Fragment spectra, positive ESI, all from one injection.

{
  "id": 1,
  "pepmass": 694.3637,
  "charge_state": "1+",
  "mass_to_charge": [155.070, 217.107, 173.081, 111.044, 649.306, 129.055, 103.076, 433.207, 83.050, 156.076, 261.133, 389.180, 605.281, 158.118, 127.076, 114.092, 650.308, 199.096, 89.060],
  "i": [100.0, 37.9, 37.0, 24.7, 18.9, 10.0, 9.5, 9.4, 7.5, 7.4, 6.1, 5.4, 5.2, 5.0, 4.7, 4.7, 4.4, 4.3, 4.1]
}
Ranked ion formulas (unconfirmed): C32H56NO15+, score 0.17. Mass differences fit C2H7N to 649.306. Retention time: 322 s.

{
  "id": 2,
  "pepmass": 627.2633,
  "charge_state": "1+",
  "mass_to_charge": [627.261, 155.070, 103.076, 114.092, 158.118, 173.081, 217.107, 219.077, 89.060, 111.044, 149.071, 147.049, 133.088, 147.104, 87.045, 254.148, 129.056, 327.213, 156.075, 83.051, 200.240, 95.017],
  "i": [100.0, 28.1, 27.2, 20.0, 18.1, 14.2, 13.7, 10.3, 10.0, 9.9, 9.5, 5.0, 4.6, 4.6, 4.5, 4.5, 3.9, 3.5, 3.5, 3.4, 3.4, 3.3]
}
Tentative composition C28H44NaO14+. Another ion of the same compound would help confirm this. Retention time: 321 s.
Peak formulas, by exact mass: 627.261 = C28H44NaO14+ precursor | 173.081 = C8H13O4+ | 147.104 = C7H15O3+ | 133.088 = C6H13O3+ | 129.056 = C6H9O3+ | 111.044 = C6H7O2+ | 103.076 = C5H11O2+ | 89.060 = C4H9O2+ | 87.045 = C4H7O2+ | 83.051 = C5H7O+

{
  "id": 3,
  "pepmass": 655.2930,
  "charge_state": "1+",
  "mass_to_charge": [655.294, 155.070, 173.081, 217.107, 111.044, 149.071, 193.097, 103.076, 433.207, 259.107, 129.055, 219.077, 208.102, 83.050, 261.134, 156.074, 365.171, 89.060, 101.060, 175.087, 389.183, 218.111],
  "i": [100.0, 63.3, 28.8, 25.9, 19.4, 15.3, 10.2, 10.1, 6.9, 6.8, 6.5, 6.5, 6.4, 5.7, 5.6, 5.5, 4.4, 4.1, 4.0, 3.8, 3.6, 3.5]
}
Ion C30H48NaO14+, likely [M+Na]+ of C30H48O14; structure open. Another ion of the same compound would help confirm this. Retention time: 325 s.
Peak formulas, by exact mass: 655.294 = C30H48NaO14+ precursor | 173.081 = C8H13O4+ | 129.055 = C6H9O3+ | 111.044 = C6H7O2+ | 103.076 = C5H11O2+ | 101.060 = C5H9O2+ | 89.060 = C4H9O2+ | 83.050 = C5H7O+

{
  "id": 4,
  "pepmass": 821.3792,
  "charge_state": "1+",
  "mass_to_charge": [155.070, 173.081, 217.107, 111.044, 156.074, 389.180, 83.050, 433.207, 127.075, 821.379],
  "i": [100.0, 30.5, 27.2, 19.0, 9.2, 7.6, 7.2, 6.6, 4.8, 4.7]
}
Tentative composition C38H61O19+. Retention time: 327 s.
Peak formulas, by exact mass: 821.379 = C38H61O19+ precursor | 389.180 = C18H29O9+ | 217.107 = C10H17O5+ | 173.081 = C8H13O4+ | 127.075 = C7H11O2+ | 111.044 = C6H7O2+ | 83.050 = C5H7O+
Ranked candidates for C38H60O19 [M+H]+: O=C1CCCCC(=O)OCCOCCOC(=O)CCCCC(=O)OCCOC(=O)CCCCC(=O)OCCOCCOC(=O)CCCCC(=O)OCCOCCO1 (in silico): 0.18 | something else: 0.82

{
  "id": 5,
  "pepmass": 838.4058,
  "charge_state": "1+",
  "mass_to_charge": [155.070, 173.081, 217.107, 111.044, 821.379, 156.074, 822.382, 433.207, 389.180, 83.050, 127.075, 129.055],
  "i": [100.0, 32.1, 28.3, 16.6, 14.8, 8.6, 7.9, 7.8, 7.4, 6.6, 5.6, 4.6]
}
Ion C38H64NO19+, likely [M+NH4]+ of C38H60O19; structure open. Retention time: 327 s.
Peak formulas, by exact mass: 822.382 = C37H60NO19+ | 821.379 = C38H61O19+ | 389.180 = C18H29O9+ | 217.107 = C10H17O5+ | 173.081 = C8H13O4+ | 129.055 = C6H9O3+ | 127.075 = C7H11O2+ | 111.044 = C6H7O2+ | 83.050 = C5H7O+

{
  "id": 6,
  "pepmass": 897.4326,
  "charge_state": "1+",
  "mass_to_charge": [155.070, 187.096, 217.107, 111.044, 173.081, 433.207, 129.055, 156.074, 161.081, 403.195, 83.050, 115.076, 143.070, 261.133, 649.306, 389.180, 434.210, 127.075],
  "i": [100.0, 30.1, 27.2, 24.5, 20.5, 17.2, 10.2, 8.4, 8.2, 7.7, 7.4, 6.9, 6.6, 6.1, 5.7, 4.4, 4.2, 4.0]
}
Tentative composition C41H69O21+. Another ion of the same compound would help confirm this. Retention time: 316 s.
Peak formulas, by exact mass: 649.306 = C30H49O15+ | 389.180 = C18H29O9+ | 261.133 = C12H21O6+ | 217.107 = C10H17O5+ | 187.096 = C9H15O4+ | 173.081 = C8H13O4+ | 161.081 = C7H13O4+ | 143.070 = C7H11O3+ | 129.055 = C6H9O3+ | 127.075 = C7H11O2+ | 115.076 = C6H11O2+ | 111.044 = C6H7O2+ | 83.050 = C5H7O+

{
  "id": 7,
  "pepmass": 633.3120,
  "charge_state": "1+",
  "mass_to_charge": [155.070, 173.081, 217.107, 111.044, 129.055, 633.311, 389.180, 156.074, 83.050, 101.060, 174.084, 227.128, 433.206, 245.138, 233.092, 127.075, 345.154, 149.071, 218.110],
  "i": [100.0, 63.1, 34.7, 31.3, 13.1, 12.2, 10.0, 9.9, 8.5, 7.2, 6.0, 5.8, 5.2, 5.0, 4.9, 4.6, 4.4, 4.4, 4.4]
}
Tentative composition C30H49O14+. Retention time: 319 s.
Peak formulas, by exact mass: 633.311 = C30H49O14+ precursor | 433.206 = C20H33O10+ | 389.180 = C18H29O9+ | 345.154 = C16H25O8+ | 245.138 = C12H21O5+ | 227.128 = C12H19O4+ | 217.107 = C10H17O5+ | 173.081 = C8H13O4+ | 129.055 = C6H9O3+ | 127.075 = C7H11O2+ | 111.044 = C6H7O2+ | 101.060 = C5H9O2+ | 83.050 = C5H7O+

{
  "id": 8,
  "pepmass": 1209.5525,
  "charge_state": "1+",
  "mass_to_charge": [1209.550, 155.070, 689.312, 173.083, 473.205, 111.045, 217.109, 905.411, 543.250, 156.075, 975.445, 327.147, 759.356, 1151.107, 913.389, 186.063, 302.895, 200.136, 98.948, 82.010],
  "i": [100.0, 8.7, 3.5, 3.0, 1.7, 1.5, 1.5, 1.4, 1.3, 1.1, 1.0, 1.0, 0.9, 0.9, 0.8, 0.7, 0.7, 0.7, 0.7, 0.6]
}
Tentative composition C56H89O28+. Another ion of the same compound would help confirm this. Retention time: 312 s.
Peak formulas, by exact mass: 1209.550 = C56H89O28+ precursor | 913.389 = C40H65O23+ | 473.205 = C22H33O11+ | 327.147 = C16H23O7+ | 217.109 = C10H17O5+ | 173.083 = C8H13O4+ | 111.045 = C6H7O2+

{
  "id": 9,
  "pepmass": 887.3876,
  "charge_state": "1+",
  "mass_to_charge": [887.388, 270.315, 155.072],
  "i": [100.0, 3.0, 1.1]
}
Tentative composition C40H64NaO20+. This scan alone may not settle the call. Retention time: 333 s.

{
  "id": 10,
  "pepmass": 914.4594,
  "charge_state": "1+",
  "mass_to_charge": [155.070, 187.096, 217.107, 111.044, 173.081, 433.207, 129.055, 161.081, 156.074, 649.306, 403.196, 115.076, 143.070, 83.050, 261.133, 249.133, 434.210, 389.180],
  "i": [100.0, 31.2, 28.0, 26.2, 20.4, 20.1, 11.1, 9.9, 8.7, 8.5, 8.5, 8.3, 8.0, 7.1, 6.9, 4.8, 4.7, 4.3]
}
Ion C41H72NO21+, likely [M+NH4]+ of C41H68O21; structure open. Retention time: 316 s.
Peak formulas, by exact mass: 649.306 = C30H49O15+ | 389.180 = C18H29O9+ | 261.133 = C12H21O6+ | 249.133 = C11H21O6+ | 217.107 = C10H17O5+ | 187.096 = C9H15O4+ | 173.081 = C8H13O4+ | 161.081 = C7H13O4+ | 143.070 = C7H11O3+ | 129.055 = C6H9O3+ | 115.076 = C6H11O2+ | 111.044 = C6H7O2+ | 83.050 = C5H7O+

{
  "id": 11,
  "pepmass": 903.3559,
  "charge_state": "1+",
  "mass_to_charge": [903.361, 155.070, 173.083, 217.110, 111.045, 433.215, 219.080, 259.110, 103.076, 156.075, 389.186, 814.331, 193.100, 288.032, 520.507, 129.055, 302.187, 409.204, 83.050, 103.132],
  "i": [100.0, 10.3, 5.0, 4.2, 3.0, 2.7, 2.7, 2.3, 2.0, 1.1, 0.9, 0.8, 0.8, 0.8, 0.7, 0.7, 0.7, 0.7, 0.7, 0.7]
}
Tentative composition C40H64KO20+. Another ion of the same compound would help confirm this. Retention time: 328 s.
Peak formulas, by exact mass: 903.361 = C40H64KO20+ precursor | 217.110 = C10H17O5+ | 193.100 = C10H18KO+ | 173.083 = C8H13O4+ | 129.055 = C6H9O3+ | 111.045 = C6H7O2+ | 103.076 = C5H11O2+ | 83.050 = C5H7O+

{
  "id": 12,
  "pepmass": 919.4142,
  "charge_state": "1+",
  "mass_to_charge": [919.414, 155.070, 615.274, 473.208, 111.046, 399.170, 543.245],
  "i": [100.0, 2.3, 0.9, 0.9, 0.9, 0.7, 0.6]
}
Ion C41H68NaO21+, likely [M+Na]+ of C41H68O21; structure open. Another ion of the same compound would help confirm this. Retention time: 314 s.
Peak formulas, by exact mass: 919.414 = C41H68NaO21+ precursor | 615.274 = C22H47O19+ | 111.046 = C6H7O2+

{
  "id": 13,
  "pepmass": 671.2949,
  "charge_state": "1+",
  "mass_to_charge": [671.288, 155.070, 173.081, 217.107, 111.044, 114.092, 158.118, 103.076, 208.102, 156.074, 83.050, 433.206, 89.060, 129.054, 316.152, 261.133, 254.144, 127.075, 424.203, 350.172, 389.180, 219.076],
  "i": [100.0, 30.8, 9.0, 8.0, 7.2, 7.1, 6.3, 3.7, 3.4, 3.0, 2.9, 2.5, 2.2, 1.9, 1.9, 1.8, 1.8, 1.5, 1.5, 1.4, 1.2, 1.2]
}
Ion C30H48NaO15+, likely [M+Na]+ of C30H48O15; structure open. Likely class: Carboxylic acids and derivatives. Another ion of the same compound would help confirm this. Retention time: 331 s.
Peak formulas, by exact mass: 671.288 = C30H48NaO15+ precursor | 129.054 = C6H9O3+ | 127.075 = C7H11O2+ | 111.044 = C6H7O2+ | 103.076 = C5H11O2+ | 89.060 = C4H9O2+ | 83.050 = C5H7O+

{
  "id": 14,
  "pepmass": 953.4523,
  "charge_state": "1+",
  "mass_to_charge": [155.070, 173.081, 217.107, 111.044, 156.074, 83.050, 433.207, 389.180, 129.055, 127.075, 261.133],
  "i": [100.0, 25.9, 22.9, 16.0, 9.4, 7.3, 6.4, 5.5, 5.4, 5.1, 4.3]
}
Tentative composition C44H73O22+. Another ion of the same compound would help confirm this. Retention time: 329 s.
Peak formulas, by exact mass: 389.180 = C18H29O9+ | 261.133 = C12H21O6+ | 217.107 = C10H17O5+ | 173.081 = C8H13O4+ | 129.055 = C6H9O3+ | 127.075 = C7H11O2+ | 111.044 = C6H7O2+ | 83.050 = C5H7O+

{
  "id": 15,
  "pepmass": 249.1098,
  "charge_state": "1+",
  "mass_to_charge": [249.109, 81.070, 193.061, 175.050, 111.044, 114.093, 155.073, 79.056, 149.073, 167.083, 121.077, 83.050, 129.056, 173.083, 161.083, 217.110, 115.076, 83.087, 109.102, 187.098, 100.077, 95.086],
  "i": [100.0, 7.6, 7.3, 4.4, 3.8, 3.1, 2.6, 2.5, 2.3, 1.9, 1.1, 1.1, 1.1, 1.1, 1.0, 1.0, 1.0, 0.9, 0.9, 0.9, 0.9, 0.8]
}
Ion C12H18NaO4+, likely [M+Na]+ of C12H18O4; structure open. Retention time: 316 s.
Peak formulas, by exact mass: 249.109 = C12H18NaO4+ precursor | 187.098 = C9H15O4+ | 173.083 = C8H13O4+ | 161.083 = C7H13O4+ | 129.056 = C6H9O3+ | 115.076 = C6H11O2+ | 111.044 = C6H7O2+ | 109.102 = C8H13+ | 95.086 = C7H11+ | 83.087 = C6H11+ | 83.050 = C5H7O+ | 81.070 = C6H9+ | 79.056 = C6H7+

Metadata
Source: Homo sapiens
Mass spectrometer: Q Exactive
Study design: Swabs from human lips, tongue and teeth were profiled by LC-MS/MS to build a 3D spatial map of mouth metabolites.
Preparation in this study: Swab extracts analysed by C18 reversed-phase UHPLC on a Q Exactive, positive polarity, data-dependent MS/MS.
Method: C18 RP-UHPLC, Q Exactive, positive mode
Material: mouth swab
Project: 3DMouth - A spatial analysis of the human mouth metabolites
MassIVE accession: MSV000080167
